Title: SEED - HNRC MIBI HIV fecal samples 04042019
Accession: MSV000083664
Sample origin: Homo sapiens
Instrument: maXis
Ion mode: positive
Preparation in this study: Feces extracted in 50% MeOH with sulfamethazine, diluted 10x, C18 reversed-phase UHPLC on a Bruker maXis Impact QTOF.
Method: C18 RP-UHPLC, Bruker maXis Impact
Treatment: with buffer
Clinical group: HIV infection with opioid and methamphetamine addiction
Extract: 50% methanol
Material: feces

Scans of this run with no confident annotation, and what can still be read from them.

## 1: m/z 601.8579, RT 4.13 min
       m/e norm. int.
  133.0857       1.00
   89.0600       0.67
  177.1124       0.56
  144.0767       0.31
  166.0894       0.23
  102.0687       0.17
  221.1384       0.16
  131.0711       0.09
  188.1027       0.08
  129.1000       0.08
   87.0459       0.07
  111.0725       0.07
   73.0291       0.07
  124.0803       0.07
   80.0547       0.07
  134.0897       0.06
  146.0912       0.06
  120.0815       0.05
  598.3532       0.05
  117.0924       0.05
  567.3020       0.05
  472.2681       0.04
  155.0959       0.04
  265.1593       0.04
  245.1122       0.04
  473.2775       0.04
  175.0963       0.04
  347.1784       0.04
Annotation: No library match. No formula scored well. Small ions: 146.0912 C5H12N3O2+, 133.0857 C6H13O3+, 89.0600 C4H9O2+.

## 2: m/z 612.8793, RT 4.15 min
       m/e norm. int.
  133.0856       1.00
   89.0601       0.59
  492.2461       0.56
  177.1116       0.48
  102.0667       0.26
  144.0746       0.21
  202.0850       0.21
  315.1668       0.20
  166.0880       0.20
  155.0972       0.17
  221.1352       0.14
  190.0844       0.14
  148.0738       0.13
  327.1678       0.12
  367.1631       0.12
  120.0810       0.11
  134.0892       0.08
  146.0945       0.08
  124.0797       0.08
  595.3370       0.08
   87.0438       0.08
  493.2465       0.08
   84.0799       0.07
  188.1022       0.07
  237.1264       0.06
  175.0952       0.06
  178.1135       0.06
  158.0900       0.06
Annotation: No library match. No formula scored well. Small ions: 133.0856 C6H13O3+, 120.0810 C8H10N+, 89.0601 C4H9O2+, 87.0438 C4H7O2+, 84.0799 C5H10N+.

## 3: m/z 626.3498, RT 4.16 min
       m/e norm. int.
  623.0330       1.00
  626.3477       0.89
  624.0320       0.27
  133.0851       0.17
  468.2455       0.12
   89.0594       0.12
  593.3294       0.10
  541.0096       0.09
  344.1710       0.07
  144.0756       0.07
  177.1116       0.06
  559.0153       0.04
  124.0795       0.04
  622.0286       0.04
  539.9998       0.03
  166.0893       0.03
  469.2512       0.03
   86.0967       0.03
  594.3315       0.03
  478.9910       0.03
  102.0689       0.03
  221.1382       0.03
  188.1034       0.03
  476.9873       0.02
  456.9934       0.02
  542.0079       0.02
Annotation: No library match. No formula scored well. Small ions: 144.0756 C5H10N3O2+, 89.0594 C4H9O2+.

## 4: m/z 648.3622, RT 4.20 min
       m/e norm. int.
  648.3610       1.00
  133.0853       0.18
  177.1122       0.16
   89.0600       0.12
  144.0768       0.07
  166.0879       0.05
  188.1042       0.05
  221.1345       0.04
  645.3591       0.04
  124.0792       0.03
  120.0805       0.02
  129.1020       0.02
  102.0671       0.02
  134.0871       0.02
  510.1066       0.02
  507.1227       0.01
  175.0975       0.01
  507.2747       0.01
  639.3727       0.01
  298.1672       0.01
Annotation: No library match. No formula scored well. Small ions: 129.1020 C6H13N2O+, 120.0805 C8H10N+, 89.0600 C4H9O2+.

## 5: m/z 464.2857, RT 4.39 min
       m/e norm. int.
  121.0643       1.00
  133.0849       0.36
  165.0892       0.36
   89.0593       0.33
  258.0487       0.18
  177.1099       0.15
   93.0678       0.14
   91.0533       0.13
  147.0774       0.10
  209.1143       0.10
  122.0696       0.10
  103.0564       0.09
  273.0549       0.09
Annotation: [M+NH4]+ of C22H38O9; best candidate, uncertain: OCCOCCOCCOCCOCCOCCOCCOCCOc1ccccc1. A better scan would help confirm this.
Peak assignments: m/z 89.0593 C4H9O2+; m/z 91.0533 C7H7+; m/z 121.0643 C8H9O+; m/z 133.0849 C6H13O3+
Possible structures for C22H38O9 [M+NH4]+ (probability): OCCOCCOCCOCCOCCOCCOCCOCCOc1ccccc1 (0.60); something else (0.40)

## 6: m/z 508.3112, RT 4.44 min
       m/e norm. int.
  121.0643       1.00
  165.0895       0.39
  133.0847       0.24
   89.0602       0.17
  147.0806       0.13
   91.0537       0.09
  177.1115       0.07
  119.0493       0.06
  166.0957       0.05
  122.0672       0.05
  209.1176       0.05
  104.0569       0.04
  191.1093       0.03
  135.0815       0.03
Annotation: [M+NH4]+ of C24H42O10, probably OCCOCCOCCOCCOCCOCCOCCOCCOCCOc1ccccc1. Likely class: Phenol ethers.
Peak assignments: m/z 89.0602 C4H9O2+ (*CCOCCO); m/z 91.0537 C7H7+; m/z 119.0493 C8H7O+; m/z 121.0643 C8H9O+ (*CCOc1ccccc1); m/z 133.0847 C6H13O3+ (*CCOCCOCCO); m/z 147.0806 C10H11O+; m/z 177.1115 C8H17O4+ (*CCOCCOCCOCCO); m/z 209.1176 C12H17O3+ (*CCOCCOCCOc1ccccc1)
Possible structures for C24H42O10 [M+NH4]+ (probability): OCCOCCOCCOCCOCCOCCOCCOCCOCCOc1ccccc1 (0.75); something else (0.25)

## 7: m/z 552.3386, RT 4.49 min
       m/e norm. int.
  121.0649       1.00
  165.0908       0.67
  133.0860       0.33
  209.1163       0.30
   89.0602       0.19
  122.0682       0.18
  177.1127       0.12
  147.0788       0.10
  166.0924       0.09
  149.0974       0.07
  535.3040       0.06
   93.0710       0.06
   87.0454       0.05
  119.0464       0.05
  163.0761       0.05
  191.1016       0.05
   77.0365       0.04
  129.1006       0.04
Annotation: [M+NH4]+ of C26H46O11; best candidate, uncertain: OCCOCCOCCOCCOCCOCCOCCOCCOCCOCCOc1ccccc1. A better scan would help confirm this.
Peak assignments: m/z 89.0602 C4H9O2+; m/z 121.0649 C8H9O+; m/z 133.0860 C6H13O3+; m/z 165.0908 C10H13O2+; m/z 209.1163 C12H17O3+
Possible structures for C26H46O11 [M+NH4]+ (probability): OCCOCCOCCOCCOCCOCCOCCOCCOCCOCCOc1ccccc1 (0.66); something else (0.34)

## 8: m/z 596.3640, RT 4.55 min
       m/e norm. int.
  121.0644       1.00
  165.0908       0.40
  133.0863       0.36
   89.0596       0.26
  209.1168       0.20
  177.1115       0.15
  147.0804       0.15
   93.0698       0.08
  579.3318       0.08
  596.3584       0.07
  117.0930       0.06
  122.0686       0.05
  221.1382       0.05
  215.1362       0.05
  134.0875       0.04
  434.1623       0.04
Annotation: [M+NH4]+ of C28H50O12, probably OCCOCCOCCOCCOCCOCCOCCOCCOCCOCCOCCOc1ccccc1.
Peak assignments: m/z 89.0596 C4H9O2+ (*CCOCCO); m/z 93.0698 C7H9+; m/z 121.0644 C8H9O+ (*CCOc1ccccc1); m/z 133.0863 C6H13O3+ (*CCOCCOCCO); m/z 147.0804 C10H11O+; m/z 165.0908 C10H13O2+ (*CCOCCOc1ccccc1); m/z 177.1115 C8H17O4+ (*CCOCCOCCOCCO); m/z 209.1168 C12H17O3+ (*CCOCCOCCOc1ccccc1); m/z 221.1382 C10H21O5+ (*CCOCCOCCOCCOCCO); m/z 596.3584 precursor
Possible structures for C28H50O12 [M+NH4]+ (probability): OCCOCCOCCOCCOCCOCCOCCOCCOCCOCCOCCOc1ccccc1 (0.75); something else (0.25)

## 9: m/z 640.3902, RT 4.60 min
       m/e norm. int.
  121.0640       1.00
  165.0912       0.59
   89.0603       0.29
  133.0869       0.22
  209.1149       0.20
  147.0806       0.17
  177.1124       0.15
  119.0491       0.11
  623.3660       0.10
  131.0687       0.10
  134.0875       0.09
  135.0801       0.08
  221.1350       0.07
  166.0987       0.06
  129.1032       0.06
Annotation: [M+NH4]+ of C30H54O13, probably OCCOCCOCCOCCOCCOCCOCCOCCOCCOCCOCCOCCOc1ccccc1. Likely class: Phenol ethers.
Peak assignments: m/z 89.0603 C4H9O2+ (*CCOCCO); m/z 119.0491 C8H7O+; m/z 121.0640 C8H9O+ (*CCOc1ccccc1); m/z 135.0801 C9H11O+; m/z 147.0806 C10H11O+; m/z 165.0912 C10H13O2+ (*CCOCCOc1ccccc1); m/z 177.1124 C8H17O4+ (*CCOCCOCCOCCO)
Possible structures for C30H54O13 [M+NH4]+ (probability): OCCOCCOCCOCCOCCOCCOCCOCCOCCOCCOCCOCCOc1ccccc1 (0.73); something else (0.27)

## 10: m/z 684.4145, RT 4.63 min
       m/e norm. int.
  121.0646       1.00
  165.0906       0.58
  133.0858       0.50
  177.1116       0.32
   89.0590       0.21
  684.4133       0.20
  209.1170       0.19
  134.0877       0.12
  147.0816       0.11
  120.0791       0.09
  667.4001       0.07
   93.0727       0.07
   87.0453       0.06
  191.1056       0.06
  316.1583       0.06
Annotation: [M+NH4]+ of C32H58O14; best candidate, uncertain: OCCOCCOCCOCCOCCOCCOCCOCCOCCOCCOCCOCCOCCOc1ccccc1.
Peak assignments: m/z 89.0590 C4H9O2+; m/z 121.0646 C8H9O+; m/z 133.0858 C6H13O3+; m/z 165.0906 C10H13O2+; m/z 177.1116 C8H17O4+; m/z 191.1056 C12H15O2+; m/z 209.1170 C12H17O3+; m/z 316.1583 C11H26NO9+; m/z 684.4133 precursor
Possible structures for C32H58O14 [M+NH4]+ (probability): OCCOCCOCCOCCOCCOCCOCCOCCOCCOCCOCCOCCOCCOc1ccccc1 (0.58); something else (0.42)

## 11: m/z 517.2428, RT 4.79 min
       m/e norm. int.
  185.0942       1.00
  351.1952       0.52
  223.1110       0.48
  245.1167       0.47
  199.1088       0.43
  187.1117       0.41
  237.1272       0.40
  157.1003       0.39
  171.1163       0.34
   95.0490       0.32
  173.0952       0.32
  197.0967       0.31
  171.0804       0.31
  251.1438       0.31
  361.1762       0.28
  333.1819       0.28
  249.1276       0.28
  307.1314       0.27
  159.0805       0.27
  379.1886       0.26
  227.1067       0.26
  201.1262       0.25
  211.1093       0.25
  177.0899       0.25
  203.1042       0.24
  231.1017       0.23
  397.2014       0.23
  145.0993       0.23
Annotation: C28H37O9+; most likely C28H36O9 as [M+H]+. No structure assigned.
Peak assignments: m/z 95.0490 C6H7O+; m/z 157.1003 C12H13+; m/z 159.0805 C11H11O+; m/z 171.0804 C12H11O+; m/z 171.1163 C13H15+; m/z 173.0952 C12H13O+; m/z 177.0899 C11H13O2+; m/z 187.1117 C13H15O+; m/z 201.1262 C14H17O+; m/z 223.1110 C16H15O+; m/z 227.1067 C15H15O2+; m/z 231.1017 C14H15O3+; m/z 237.1272 C17H17O+; m/z 245.1167 C15H17O3+; m/z 249.1276 C18H17O+; m/z 307.1314 C20H19O3+; m/z 351.1952 C23H27O3+; m/z 379.1886 C24H27O4+; m/z 397.2014 C24H29O5+

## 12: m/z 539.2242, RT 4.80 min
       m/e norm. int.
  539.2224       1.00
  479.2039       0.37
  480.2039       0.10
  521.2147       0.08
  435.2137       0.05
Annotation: Ion formula probably C28H36NaO9+. A better scan would help confirm this.
Peak assignments: m/z 521.2147 C28H34NaO8+; m/z 539.2224 precursor

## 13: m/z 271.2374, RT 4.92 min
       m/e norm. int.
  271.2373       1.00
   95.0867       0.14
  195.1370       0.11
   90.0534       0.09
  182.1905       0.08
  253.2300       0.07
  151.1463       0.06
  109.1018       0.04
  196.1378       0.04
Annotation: Ion formula probably C15H31N2O2+. A better scan would help confirm this.

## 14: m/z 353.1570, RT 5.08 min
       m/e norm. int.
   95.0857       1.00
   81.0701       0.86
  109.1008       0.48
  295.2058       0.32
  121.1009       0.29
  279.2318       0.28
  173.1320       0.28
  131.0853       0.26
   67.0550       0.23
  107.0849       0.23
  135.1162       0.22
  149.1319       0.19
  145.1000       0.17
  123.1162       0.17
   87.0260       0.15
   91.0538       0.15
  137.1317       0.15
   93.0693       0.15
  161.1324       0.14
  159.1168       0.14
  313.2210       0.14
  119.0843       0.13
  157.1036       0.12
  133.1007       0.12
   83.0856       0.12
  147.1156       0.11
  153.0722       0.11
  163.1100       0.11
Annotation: Ion formula probably C16H26NaO7+. This spectrum alone may not be enough to confirm it.
Peak assignments: m/z 67.0550 C5H7+; m/z 81.0701 C6H9+; m/z 83.0856 C6H11+; m/z 91.0538 C7H7+; m/z 93.0693 C7H9+; m/z 95.0857 C7H11+; m/z 107.0849 C8H11+; m/z 109.1008 C8H13+; m/z 119.0843 C9H11+; m/z 121.1009 C9H13+; m/z 123.1162 C9H15+; m/z 131.0853 C10H11+; m/z 133.1007 C10H13+; m/z 135.1162 C10H15+; m/z 137.1317 C10H17+; m/z 145.1000 C11H13+; m/z 147.1156 C11H15+; m/z 149.1319 C11H17+; m/z 159.1168 C12H15+; m/z 161.1324 C12H17+; m/z 173.1320 C13H17+

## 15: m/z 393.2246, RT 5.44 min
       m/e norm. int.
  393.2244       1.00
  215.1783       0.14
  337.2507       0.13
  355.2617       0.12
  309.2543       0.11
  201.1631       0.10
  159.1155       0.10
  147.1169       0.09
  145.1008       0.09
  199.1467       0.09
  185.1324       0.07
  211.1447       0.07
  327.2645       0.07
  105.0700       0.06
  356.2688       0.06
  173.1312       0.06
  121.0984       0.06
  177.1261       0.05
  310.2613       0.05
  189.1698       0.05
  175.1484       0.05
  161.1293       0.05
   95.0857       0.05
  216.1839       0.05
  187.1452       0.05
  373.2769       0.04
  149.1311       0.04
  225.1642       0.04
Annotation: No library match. No formula scored well. Small ions: 173.1312 C13H17+, 147.1169 C11H15+, 145.1008 C11H13+, 105.0700 C8H9+, 95.0857 C7H11+.

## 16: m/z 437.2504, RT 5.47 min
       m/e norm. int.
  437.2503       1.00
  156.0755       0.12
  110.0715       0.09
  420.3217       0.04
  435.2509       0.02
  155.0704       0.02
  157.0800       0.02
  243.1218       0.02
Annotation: C22H38NaO7+; most likely C22H38O7 as [M+Na]+. No structure assigned. Another ion of the same compound would help confirm this.
Peak assignments: m/z 155.0704 C8H11O3+; m/z 243.1218 C12H19O5+; m/z 437.2503 precursor

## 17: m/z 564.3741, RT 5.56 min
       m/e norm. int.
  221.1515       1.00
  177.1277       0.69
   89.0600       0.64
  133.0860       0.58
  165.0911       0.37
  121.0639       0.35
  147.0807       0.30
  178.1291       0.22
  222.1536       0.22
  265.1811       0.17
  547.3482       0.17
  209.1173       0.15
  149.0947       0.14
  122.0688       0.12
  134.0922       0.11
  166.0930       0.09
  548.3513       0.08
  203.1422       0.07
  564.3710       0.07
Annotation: C28H54NO10+; most likely C28H50O10 as [M+NH4]+. No structure assigned. Likely class: Benzene and substituted derivatives.
Peak assignments: m/z 89.0600 C4H9O2+; m/z 121.0639 C8H9O+; m/z 133.0860 C6H13O3+; m/z 147.0807 C10H11O+; m/z 149.0947 C10H13O+; m/z 165.0911 C10H13O2+; m/z 177.1277 C12H17O+; m/z 203.1422 C14H19O+; m/z 209.1173 C12H17O3+; m/z 265.1811 C19H23N+•; m/z 547.3482 C28H51O10+; m/z 564.3710 precursor
Possible structures for C28H50O10 [M+NH4]+ (probability): CC(C)(C)c1ccc(OCCOCCOCCOCCOCCOCCOCCOCCOCCO)cc1 (in silico) (0.19); something else (0.81)

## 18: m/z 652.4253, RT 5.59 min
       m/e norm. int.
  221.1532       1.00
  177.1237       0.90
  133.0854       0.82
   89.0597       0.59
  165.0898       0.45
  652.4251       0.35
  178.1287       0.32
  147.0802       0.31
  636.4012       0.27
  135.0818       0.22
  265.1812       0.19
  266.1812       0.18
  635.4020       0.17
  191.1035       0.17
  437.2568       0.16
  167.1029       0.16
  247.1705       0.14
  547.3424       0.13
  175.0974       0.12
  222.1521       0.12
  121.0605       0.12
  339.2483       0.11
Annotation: C32H62NO12+; most likely C32H58O12 as [M+NH4]+. No structure assigned. A better scan would help confirm this.
Peak assignments: m/z 89.0597 C4H9O2+; m/z 133.0854 C6H13O3+; m/z 147.0802 C10H11O+; m/z 165.0898 C10H13O2+; m/z 221.1532 C14H21O2+; m/z 265.1812 C19H23N+•; m/z 652.4251 precursor
Possible structures for C32H58O12 [M+NH4]+ (probability): CC(C)(C)c1ccc(OCCOCCOCCOCCOCCOCCOCCOCCOCCOCCOCCO)cc1 (in silico) (0.14); something else (0.86)

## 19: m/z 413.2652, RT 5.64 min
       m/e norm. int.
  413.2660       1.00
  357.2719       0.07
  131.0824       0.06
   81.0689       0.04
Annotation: C24H38NaO4+; most likely C24H38O4 as [M+Na]+. No structure assigned.
Peak assignments: m/z 81.0689 C6H9+; m/z 413.2660 precursor
Possible structures for C24H38O4 [M+Na]+ (probability): Apocholic acid, CC(CCC(=O)O)C1CCC2=C3CCC4CC(O)CCC4(C)C3CC(O)C21C (0.11); 12alpha-hydroxy-3-oxo-5beta-cholan-24-oate, CC(CCC(=O)O)C1CCC2C3CCC4CC(=O)CCC4(C)C3CC(O)C12C (0.04); something else (0.85)
